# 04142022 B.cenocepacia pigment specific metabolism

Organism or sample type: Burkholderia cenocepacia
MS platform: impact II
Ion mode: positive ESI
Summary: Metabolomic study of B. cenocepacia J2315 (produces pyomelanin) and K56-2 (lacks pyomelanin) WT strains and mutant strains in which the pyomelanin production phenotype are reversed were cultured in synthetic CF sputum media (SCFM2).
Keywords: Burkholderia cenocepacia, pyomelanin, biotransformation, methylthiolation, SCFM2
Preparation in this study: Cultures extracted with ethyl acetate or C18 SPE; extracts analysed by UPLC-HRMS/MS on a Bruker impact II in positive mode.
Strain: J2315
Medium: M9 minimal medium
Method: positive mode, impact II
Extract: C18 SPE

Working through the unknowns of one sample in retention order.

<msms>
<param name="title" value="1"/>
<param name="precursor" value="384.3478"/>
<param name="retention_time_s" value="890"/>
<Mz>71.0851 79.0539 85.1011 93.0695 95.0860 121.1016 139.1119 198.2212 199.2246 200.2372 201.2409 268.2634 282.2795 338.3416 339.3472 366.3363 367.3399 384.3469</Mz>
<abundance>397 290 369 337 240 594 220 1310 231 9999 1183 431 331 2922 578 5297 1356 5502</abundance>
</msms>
Ion C23H46NO3+, likely [M+H]+ of C23H45NO3; structure open. Likely class: Fatty Acyls. (p = 0.99).
Fragment ions: m/z 384.3469 C23H46NO3+ precursor; m/z 366.3363 C23H44NO2+ (H2O lost); m/z 338.3416 C22H44NO+ (CH2O2 lost); m/z 268.2634 C17H34NO+; m/z 200.2372 C13H30N+; m/z 198.2212 C13H28N+; m/z 121.1016 C9H13+
Structure candidates for C23H45NO3 [M+H]+, most likely first: CCCCCCCCCCCCCNC(=O)CCCCCCCCC(=O)O (in silico) (0.11); CCCCCCCCCCCCN(C)C(=O)CCCCCCCCC(=O)O (in silico) (0.03); not listed (0.86)

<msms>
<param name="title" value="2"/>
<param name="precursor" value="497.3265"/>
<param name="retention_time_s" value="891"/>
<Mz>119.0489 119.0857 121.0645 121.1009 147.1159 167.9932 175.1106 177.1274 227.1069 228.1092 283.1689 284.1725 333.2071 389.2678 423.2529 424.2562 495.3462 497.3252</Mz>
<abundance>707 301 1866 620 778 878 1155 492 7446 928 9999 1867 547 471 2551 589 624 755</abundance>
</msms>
Low-mass fragments fit 147.1159 C11H15+, 121.1009 C9H13+, 121.0645 C8H9O+.

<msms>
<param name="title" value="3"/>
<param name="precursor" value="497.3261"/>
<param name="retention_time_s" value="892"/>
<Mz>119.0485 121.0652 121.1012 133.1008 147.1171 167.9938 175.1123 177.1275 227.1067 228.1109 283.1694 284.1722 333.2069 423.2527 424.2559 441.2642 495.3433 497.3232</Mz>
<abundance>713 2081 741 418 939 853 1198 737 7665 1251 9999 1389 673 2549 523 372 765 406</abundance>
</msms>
Low-mass fragments fit 147.1171 C11H15+, 121.1012 C9H13+.

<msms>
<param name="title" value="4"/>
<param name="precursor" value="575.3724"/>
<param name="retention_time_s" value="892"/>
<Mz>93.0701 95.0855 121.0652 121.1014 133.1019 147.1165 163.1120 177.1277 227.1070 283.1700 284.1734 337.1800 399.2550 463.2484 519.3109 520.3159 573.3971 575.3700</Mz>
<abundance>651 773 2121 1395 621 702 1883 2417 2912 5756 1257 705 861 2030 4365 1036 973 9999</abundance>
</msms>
Tentative composition C35H52NaO5+. Another ion of the same compound would help confirm this.

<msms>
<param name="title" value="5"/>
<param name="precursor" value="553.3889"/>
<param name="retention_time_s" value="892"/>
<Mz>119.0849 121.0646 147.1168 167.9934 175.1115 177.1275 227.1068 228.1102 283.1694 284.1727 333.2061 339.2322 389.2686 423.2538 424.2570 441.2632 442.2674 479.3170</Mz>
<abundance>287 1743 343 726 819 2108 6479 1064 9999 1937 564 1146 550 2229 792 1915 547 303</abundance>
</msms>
Ion C35H53O5+, likely [M+H]+ of C35H52O5; structure open. (p = 0.76).
Fragment ions: m/z 441.2632 C27H37O5+; m/z 389.2686 C24H37O4+; m/z 339.2322 C23H31O2+; m/z 333.2061 C20H29O4+; m/z 283.1694 C19H23O2+; m/z 227.1068 C15H15O2+; m/z 177.1275 C12H17O+; m/z 175.1115 C12H15O+; m/z 121.0646 C8H9O+

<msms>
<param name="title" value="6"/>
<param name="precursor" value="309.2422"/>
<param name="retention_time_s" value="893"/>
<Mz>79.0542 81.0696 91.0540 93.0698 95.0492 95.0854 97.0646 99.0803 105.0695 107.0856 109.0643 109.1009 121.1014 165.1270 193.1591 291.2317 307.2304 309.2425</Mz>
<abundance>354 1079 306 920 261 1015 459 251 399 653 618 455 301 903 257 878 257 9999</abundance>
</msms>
[M+H]+ of C19H32O3; a weak lead is 7-(5-hexyl-3,4-dimethylfuran-2-yl)heptanoic acid, CCCCCCc1oc(CCCCCCC(=O)O)c(C)c1C or something close to it. (p = 0.50).
Fragment ions: m/z 309.2425 C19H33O3+ precursor; m/z 291.2317 C19H31O2+ (H2O lost); m/z 193.1591 C13H21O+; m/z 165.1270 C11H17O+; m/z 121.1014 C9H13+; m/z 109.1009 C8H13+; m/z 109.0643 C7H9O+; m/z 107.0856 C8H11+; m/z 105.0695 C8H9+; m/z 99.0803 C6H11O+; m/z 97.0646 C6H9O+; m/z 95.0854 C7H11+; m/z 95.0492 C6H7O+; m/z 93.0698 C7H9+; m/z 91.0540 C7H7+; m/z 81.0696 C6H9+; m/z 79.0542 C6H7+

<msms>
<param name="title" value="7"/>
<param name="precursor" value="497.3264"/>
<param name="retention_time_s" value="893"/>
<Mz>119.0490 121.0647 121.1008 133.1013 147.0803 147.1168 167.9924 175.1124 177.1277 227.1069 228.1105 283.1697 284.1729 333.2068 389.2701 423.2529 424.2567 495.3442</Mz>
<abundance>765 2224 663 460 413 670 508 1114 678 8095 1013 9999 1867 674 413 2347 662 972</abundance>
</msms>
Low-mass fragments fit 147.1168 C11H15+, 121.1008 C9H13+, 121.0647 C8H9O+.

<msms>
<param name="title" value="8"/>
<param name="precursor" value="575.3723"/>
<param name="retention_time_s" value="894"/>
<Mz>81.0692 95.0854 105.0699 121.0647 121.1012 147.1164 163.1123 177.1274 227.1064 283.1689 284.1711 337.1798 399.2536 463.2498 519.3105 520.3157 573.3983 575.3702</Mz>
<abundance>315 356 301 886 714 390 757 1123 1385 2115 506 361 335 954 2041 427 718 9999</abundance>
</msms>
Tentative composition C35H52NaO5+. Another ion of the same compound would help confirm this. (p = 0.69).
Fragment ions: m/z 575.3702 C35H52NaO5+ precursor; m/z 399.2536 C25H35O4+; m/z 337.1798 C22H25O3+; m/z 283.1689 C19H23O2+; m/z 227.1064 C15H15O2+; m/z 177.1274 C12H17O+; m/z 163.1123 C11H15O+; m/z 147.1164 C11H15+; m/z 121.1012 C9H13+; m/z 121.0647 C8H9O+; m/z 105.0699 C8H9+; m/z 95.0854 C7H11+; m/z 81.0692 C6H9+

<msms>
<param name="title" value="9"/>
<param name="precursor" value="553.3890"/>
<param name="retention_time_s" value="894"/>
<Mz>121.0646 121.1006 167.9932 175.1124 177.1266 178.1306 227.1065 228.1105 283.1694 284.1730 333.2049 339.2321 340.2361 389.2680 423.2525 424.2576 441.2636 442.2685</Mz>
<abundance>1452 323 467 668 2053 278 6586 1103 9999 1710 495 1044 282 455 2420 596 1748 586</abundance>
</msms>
Ion C35H53O5+, likely [M+H]+ of C35H52O5; structure open. (p = 0.76).
Fragment ions: m/z 441.2636 C27H37O5+; m/z 423.2525 C27H35O4+; m/z 389.2680 C24H37O4+; m/z 339.2321 C23H31O2+; m/z 333.2049 C20H29O4+; m/z 283.1694 C19H23O2+; m/z 227.1065 C15H15O2+; m/z 177.1266 C12H17O+; m/z 121.0646 C8H9O+

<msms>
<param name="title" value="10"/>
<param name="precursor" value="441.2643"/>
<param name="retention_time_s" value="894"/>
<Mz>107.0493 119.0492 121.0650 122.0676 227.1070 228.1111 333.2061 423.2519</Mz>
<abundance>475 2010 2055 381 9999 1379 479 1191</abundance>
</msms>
Tentative composition C27H37O5+. (p = 0.83).
Fragment ions: m/z 423.2519 C27H35O4+ (H2O lost); m/z 333.2061 C20H29O4+; m/z 227.1070 C15H15O2+; m/z 121.0650 C8H9O+; m/z 119.0492 C8H7O+; m/z 107.0493 C7H7O+

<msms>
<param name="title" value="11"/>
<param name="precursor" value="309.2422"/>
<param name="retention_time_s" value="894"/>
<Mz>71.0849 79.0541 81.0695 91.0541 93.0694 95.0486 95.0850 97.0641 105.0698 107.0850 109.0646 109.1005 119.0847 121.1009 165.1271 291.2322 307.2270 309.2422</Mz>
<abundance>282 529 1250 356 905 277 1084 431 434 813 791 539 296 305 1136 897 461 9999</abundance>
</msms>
[M+H]+ of C19H32O3; a weak lead is 7-(5-hexyl-3,4-dimethylfuran-2-yl)heptanoic acid, CCCCCCc1oc(CCCCCCC(=O)O)c(C)c1C or something close to it. (p = 0.50).
Fragment ions: m/z 309.2422 C19H33O3+ precursor; m/z 291.2322 C19H31O2+ (H2O lost); m/z 165.1271 C11H17O+; m/z 121.1009 C9H13+; m/z 119.0847 C9H11+; m/z 109.1005 C8H13+; m/z 109.0646 C7H9O+; m/z 107.0850 C8H11+; m/z 105.0698 C8H9+; m/z 97.0641 C6H9O+; m/z 95.0850 C7H11+; m/z 95.0486 C6H7O+; m/z 93.0694 C7H9+; m/z 91.0541 C7H7+; m/z 81.0695 C6H9+; m/z 79.0541 C6H7+; m/z 71.0849 C5H11+

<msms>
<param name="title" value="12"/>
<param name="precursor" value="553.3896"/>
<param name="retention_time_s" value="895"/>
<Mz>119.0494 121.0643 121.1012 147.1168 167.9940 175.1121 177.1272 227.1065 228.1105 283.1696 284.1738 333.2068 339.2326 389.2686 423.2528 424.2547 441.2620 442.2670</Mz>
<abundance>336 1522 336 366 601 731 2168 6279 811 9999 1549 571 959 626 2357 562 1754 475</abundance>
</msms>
Ion C35H53O5+, likely [M+H]+ of C35H52O5; structure open. (p = 0.76).
Fragment ions: m/z 441.2620 C27H37O5+; m/z 423.2528 C27H35O4+; m/z 389.2686 C24H37O4+; m/z 283.1696 C19H23O2+; m/z 227.1065 C15H15O2+; m/z 177.1272 C12H17O+; m/z 175.1121 C12H15O+; m/z 121.0643 C8H9O+

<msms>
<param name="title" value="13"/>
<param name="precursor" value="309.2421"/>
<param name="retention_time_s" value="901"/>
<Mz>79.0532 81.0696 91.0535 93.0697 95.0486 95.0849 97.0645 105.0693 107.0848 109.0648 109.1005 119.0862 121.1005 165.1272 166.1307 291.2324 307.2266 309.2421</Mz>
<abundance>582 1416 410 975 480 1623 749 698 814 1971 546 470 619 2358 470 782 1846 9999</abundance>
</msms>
[M+H]+ of C19H32O3; a weak lead is 7-(5-hexyl-3,4-dimethylfuran-2-yl)heptanoic acid, CCCCCCc1oc(CCCCCCC(=O)O)c(C)c1C or something close to it. (p = 0.50).
Fragment ions: m/z 309.2421 C19H33O3+ precursor; m/z 165.1272 C11H17O+; m/z 121.1005 C9H13+; m/z 119.0862 C9H11+; m/z 109.1005 C8H13+; m/z 109.0648 C7H9O+; m/z 107.0848 C8H11+; m/z 105.0693 C8H9+; m/z 97.0645 C6H9O+; m/z 95.0849 C7H11+; m/z 95.0486 C6H7O+; m/z 93.0697 C7H9+; m/z 91.0535 C7H7+; m/z 81.0696 C6H9+; m/z 79.0532 C6H7+

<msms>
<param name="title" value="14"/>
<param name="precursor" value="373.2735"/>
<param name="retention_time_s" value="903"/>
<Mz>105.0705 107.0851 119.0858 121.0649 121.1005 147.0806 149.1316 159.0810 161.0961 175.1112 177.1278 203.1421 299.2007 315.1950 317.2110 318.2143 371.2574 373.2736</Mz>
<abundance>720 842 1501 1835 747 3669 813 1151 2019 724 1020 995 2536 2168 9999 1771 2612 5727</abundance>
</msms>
Ion C24H37O3+, likely [M+H]+ of C24H36O3; structure open. (p = 0.85).
Fragment ions: m/z 373.2736 C24H37O3+ precursor; m/z 317.2110 C20H29O3+ (C4H8 lost); m/z 315.1950 C20H27O3+ (C4H10 lost); m/z 299.2007 C20H27O2+ (C4H10O lost); m/z 203.1421 C14H19O+; m/z 177.1278 C12H17O+; m/z 175.1112 C12H15O+; m/z 161.0961 C11H13O+; m/z 159.0810 C11H11O+; m/z 149.1316 C11H17+; m/z 147.0806 C10H11O+; m/z 121.1005 C9H13+; m/z 121.0649 C8H9O+; m/z 119.0858 C9H11+; m/z 107.0851 C8H11+; m/z 105.0705 C8H9+

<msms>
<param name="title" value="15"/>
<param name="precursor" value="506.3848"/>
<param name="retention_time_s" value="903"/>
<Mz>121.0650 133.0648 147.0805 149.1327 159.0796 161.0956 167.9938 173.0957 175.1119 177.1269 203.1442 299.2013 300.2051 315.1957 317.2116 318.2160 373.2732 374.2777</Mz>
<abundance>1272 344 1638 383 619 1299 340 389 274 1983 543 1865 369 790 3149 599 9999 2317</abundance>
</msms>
Candidate ion formulas, none certain: C30H52NO5+ (68% of fragment height). Low-mass fragments fit 121.0650 C8H9O+.

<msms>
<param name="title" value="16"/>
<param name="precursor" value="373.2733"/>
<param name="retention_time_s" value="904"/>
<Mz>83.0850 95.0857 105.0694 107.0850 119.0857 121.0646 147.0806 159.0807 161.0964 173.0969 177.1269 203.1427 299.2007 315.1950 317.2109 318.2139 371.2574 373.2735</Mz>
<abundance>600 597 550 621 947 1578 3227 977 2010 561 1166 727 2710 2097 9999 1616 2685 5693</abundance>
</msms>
Ion C24H37O3+, likely [M+H]+ of C24H36O3; structure open. (p = 0.85).
Fragment ions: m/z 373.2735 C24H37O3+ precursor; m/z 317.2109 C20H29O3+ (C4H8 lost); m/z 315.1950 C20H27O3+ (C4H10 lost); m/z 299.2007 C20H27O2+ (C4H10O lost); m/z 203.1427 C14H19O+; m/z 177.1269 C12H17O+; m/z 161.0964 C11H13O+; m/z 159.0807 C11H11O+; m/z 147.0806 C10H11O+; m/z 121.0646 C8H9O+; m/z 119.0857 C9H11+; m/z 107.0850 C8H11+; m/z 105.0694 C8H9+; m/z 95.0857 C7H11+; m/z 83.0850 C6H11+

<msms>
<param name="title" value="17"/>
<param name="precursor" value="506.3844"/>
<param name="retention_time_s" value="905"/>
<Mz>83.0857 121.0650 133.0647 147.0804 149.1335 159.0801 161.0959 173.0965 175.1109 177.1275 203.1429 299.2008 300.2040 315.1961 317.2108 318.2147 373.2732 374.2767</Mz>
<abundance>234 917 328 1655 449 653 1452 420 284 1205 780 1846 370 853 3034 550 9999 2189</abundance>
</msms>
Candidate ion formulas, none certain: C30H52NO5+ (68% of fragment height). Low-mass fragments fit 121.0650 C8H9O+.

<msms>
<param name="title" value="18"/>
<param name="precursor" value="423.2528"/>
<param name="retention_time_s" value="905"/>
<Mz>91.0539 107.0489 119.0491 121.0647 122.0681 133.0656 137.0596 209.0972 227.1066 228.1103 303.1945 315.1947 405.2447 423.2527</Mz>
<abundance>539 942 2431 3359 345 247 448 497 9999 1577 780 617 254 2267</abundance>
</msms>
Tentative composition C27H35O4+. (p = 0.66).
Fragment ions: m/z 423.2527 C27H35O4+ precursor; m/z 315.1947 C20H27O3+; m/z 303.1945 C19H27O3+; m/z 227.1066 C15H15O2+; m/z 137.0596 C8H9O2+; m/z 121.0647 C8H9O+; m/z 119.0491 C8H7O+; m/z 107.0489 C7H7O+; m/z 91.0539 C7H7+

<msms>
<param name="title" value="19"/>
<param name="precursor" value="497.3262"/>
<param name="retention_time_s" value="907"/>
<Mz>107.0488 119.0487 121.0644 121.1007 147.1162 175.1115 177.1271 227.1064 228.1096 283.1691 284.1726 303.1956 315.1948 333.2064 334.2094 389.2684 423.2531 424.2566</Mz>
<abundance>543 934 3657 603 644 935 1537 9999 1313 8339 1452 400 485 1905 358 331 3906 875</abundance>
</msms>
Candidate ion formulas, none certain: C31H45O5+ (84% of fragment height). If C31H45O5+: fragment formulas: 423.2531 C27H35O4+, 333.2064 C20H29O4+, 315.1948 C20H27O3+, 283.1691 C19H23O2+, 227.1064 C15H15O2+, 177.1271 C12H17O+, 175.1115 C12H15O+, 147.1162 C11H15+, 121.1007 C9H13+, 121.0644 C8H9O+, 119.0487 C8H7O+, 107.0488 C7H7O+.

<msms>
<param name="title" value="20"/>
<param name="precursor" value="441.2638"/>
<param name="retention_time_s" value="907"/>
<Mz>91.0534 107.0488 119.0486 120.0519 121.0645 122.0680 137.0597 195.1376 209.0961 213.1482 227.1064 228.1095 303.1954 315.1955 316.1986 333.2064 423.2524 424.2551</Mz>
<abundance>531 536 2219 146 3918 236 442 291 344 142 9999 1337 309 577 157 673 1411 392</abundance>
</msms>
Tentative composition C27H37O5+. (p = 0.83).
Fragment ions: m/z 423.2524 C27H35O4+ (H2O lost); m/z 333.2064 C20H29O4+; m/z 315.1955 C20H27O3+; m/z 227.1064 C15H15O2+; m/z 137.0597 C8H9O2+; m/z 121.0645 C8H9O+; m/z 119.0486 C8H7O+; m/z 107.0488 C7H7O+; m/z 91.0534 C7H7+

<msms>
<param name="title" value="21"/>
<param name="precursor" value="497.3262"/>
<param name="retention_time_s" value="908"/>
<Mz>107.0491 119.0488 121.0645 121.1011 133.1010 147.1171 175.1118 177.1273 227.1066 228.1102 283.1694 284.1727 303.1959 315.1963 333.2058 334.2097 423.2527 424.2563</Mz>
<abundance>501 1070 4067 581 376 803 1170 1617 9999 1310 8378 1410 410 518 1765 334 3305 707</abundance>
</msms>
Low-mass fragments fit 147.1171 C11H15+, 121.1011 C9H13+, 121.0645 C8H9O+, 107.0491 C7H7O+.

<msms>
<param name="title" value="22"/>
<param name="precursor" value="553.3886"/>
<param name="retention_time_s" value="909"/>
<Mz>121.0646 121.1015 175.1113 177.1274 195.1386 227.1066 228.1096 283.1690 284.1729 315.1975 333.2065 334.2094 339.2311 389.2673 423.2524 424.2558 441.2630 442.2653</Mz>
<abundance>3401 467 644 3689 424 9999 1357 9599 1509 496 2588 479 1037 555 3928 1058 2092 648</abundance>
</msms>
Ion C35H53O5+, likely [M+H]+ of C35H52O5; structure open. (p = 0.76).
Fragment ions: m/z 441.2630 C27H37O5+; m/z 423.2524 C27H35O4+; m/z 389.2673 C24H37O4+; m/z 339.2311 C23H31O2+; m/z 333.2065 C20H29O4+; m/z 283.1690 C19H23O2+; m/z 227.1066 C15H15O2+; m/z 177.1274 C12H17O+; m/z 175.1113 C12H15O+; m/z 121.1015 C9H13+; m/z 121.0646 C8H9O+

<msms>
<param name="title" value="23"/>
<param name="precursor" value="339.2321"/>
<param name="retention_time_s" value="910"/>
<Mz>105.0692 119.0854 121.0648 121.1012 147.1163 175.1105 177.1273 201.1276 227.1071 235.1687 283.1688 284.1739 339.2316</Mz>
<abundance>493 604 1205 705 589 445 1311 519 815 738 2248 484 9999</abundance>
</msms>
Tentative composition C23H31O2+. (p = 0.66).
Fragment ions: m/z 339.2316 C23H31O2+ precursor; m/z 283.1688 C19H23O2+ (C4H8 lost); m/z 235.1687 C15H23O2+; m/z 201.1276 C14H17O+; m/z 177.1273 C12H17O+; m/z 175.1105 C12H15O+; m/z 147.1163 C11H15+; m/z 121.1012 C9H13+; m/z 121.0648 C8H9O+; m/z 119.0854 C9H11+; m/z 105.0692 C8H9+

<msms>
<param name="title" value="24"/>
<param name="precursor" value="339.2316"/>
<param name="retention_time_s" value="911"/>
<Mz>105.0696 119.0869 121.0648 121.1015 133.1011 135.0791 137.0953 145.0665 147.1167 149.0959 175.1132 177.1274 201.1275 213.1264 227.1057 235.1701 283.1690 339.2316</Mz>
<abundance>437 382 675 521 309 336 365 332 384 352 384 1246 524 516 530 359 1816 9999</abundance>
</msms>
Tentative composition C23H31O2+. (p = 0.66).
Fragment ions: m/z 339.2316 C23H31O2+ precursor; m/z 283.1690 C19H23O2+ (C4H8 lost); m/z 227.1057 C15H15O2+; m/z 213.1264 C15H17O+; m/z 201.1275 C14H17O+; m/z 177.1274 C12H17O+; m/z 149.0959 C10H13O+; m/z 147.1167 C11H15+; m/z 137.0953 C9H13O+; m/z 135.0791 C9H11O+; m/z 133.1011 C10H13+; m/z 121.1015 C9H13+; m/z 121.0648 C8H9O+; m/z 105.0696 C8H9+

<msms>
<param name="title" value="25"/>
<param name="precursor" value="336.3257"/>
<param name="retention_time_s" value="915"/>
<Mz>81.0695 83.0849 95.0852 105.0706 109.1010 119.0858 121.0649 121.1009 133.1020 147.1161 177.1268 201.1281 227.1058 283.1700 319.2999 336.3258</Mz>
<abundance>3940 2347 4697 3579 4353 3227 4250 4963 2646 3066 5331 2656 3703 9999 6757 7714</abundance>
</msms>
Tentative composition C22H42NO+. This spectrum alone may not be enough to confirm it. (p = 0.65).
Fragment ions: m/z 336.3258 C22H42NO+ precursor; m/z 319.2999 C22H39O+ (NH3 lost); m/z 177.1268 C12H17O+; m/z 147.1161 C11H15+; m/z 121.1009 C9H13+; m/z 121.0649 C8H9O+; m/z 119.0858 C9H11+; m/z 109.1010 C8H13+; m/z 105.0706 C8H9+; m/z 95.0852 C7H11+; m/z 83.0849 C6H11+; m/z 81.0695 C6H9+
